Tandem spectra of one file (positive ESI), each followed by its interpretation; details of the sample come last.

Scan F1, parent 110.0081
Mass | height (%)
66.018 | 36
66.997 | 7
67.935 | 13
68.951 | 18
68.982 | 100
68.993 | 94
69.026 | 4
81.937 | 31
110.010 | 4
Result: Tentative composition CH4NO5+. Some main peaks are unassigned, so the spectrum may be mixed. Retention 64 s.

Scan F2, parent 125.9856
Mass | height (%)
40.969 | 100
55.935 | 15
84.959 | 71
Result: Likely inorganic or metal-containing ion. Retention 31 s.

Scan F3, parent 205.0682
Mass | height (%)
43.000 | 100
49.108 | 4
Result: Tentative composition C6H14NaO6+. This scan alone may not settle the call. Some main peaks are unassigned, so the spectrum may be mixed. Retention 91 s.

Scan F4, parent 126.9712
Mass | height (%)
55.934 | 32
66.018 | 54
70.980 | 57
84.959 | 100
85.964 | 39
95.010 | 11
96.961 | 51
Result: Likely inorganic or metal-containing ion. Retention 75 s.

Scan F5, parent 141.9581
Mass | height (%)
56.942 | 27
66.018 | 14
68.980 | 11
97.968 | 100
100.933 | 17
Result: Likely inorganic or metal-containing ion. Retention 72 s.

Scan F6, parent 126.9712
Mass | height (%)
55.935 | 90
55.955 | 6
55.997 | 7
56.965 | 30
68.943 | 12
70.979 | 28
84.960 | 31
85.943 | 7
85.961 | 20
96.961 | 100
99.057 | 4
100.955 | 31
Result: Tentative composition C3H5Cl2O+. This scan alone may not settle the call. Some main peaks are unassigned, so the spectrum may be mixed. Retention 23 s.

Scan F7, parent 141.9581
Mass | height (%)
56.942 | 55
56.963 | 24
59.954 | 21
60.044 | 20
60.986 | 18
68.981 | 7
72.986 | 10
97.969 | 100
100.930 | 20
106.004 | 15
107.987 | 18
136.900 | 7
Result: Likely inorganic or metal-containing ion. Retention 49 s.

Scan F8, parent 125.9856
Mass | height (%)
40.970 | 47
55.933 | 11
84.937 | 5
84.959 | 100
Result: Likely inorganic or metal-containing ion. Retention 2 s.

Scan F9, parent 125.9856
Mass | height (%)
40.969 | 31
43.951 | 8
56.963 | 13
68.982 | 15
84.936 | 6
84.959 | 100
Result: Likely inorganic or metal-containing ion. Retention 69 s.

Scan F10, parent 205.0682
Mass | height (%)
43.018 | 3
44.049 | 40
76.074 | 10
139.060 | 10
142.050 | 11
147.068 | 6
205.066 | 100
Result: Tentative composition C6H14NaO6+. This scan alone may not settle the call. Retention 94 s.

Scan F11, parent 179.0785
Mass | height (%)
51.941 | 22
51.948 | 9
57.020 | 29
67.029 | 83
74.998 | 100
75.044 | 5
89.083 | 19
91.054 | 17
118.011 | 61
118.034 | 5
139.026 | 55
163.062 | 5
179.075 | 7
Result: Ion formula C7H12N2NaO2+; adduct and structure open. Another ion of the same compound would help confirm this. Some main peaks are unassigned, so the spectrum may be mixed. Retention 127 s.

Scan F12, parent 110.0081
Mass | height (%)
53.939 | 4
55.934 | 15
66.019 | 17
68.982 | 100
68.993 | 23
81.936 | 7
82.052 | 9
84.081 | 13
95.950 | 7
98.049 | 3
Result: Tentative composition CH4NO5+. Some main peaks are unassigned, so the spectrum may be mixed. Retention 84 s.

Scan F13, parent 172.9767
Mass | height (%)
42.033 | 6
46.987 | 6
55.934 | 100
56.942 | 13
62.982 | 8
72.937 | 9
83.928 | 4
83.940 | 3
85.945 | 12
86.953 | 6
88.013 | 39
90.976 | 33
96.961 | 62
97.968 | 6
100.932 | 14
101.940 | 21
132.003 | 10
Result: Likely inorganic or metal-containing ion. Retention 38 s.

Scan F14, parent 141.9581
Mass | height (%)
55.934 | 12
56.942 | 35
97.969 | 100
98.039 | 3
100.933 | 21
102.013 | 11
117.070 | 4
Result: Likely inorganic or metal-containing ion. Retention 6 s.

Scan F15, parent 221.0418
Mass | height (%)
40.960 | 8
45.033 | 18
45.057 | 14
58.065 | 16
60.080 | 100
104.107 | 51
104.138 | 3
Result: Ion formula C6H14KO6+; adduct and structure open. Another ion of the same compound would help confirm this. Some main peaks are unassigned, so the spectrum may be mixed. Retention 91 s.

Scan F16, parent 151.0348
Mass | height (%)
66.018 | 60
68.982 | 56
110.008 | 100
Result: Tentative composition C3H7N2O5+. Another ion of the same compound would help confirm this. Retention 81 s.
Fragment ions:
110.008 = CH4NO5+ (loss of C2H3N)

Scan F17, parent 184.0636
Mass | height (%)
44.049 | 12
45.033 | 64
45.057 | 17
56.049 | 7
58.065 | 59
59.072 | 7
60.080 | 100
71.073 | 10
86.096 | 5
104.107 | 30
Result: [M]+ of C5H14NO4S, probably choline sulfate, C[N+](C)(C)CCOS(=O)(=O)[O-]. Likely class: Organic sulfuric acids and derivatives. Retention 95 s.
Fragment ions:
104.107 = C5H14NO+ choline
86.096 = C5H12N+ (loss of H2O4S)
60.080 = C3H10N+ protonated trimethylamine
58.065 = C3H8N+ dimethyliminium
56.049 = C3H6N+
45.033 = C2H5O+
44.049 = C2H6N+
Structure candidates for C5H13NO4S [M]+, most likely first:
choline sulfate, C[N+](C)(C)CCOS(=O)(=O)[O-]: 0.83
other: 0.17

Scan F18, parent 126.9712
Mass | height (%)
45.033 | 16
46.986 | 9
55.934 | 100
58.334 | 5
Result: Tentative composition C3H5Cl2O+. This scan alone may not settle the call. Some main peaks are unassigned, so the spectrum may be mixed. Retention 6 s.

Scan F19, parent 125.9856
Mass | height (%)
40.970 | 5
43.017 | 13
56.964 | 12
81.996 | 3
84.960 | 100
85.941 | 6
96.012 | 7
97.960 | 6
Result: Likely inorganic or metal-containing ion. Retention 131 s.

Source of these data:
Organism or sample type: Aspergillus section Flavi
Instrument: Agilent Quadrupole Time-of-Flight LC/MS
Sample: extract: isopropanol:ethyl acetate (1:3) with 1% formic acid; material: agar culture plugs; time: 7 days; medium: Czapek yeast agar (CYA)
Project: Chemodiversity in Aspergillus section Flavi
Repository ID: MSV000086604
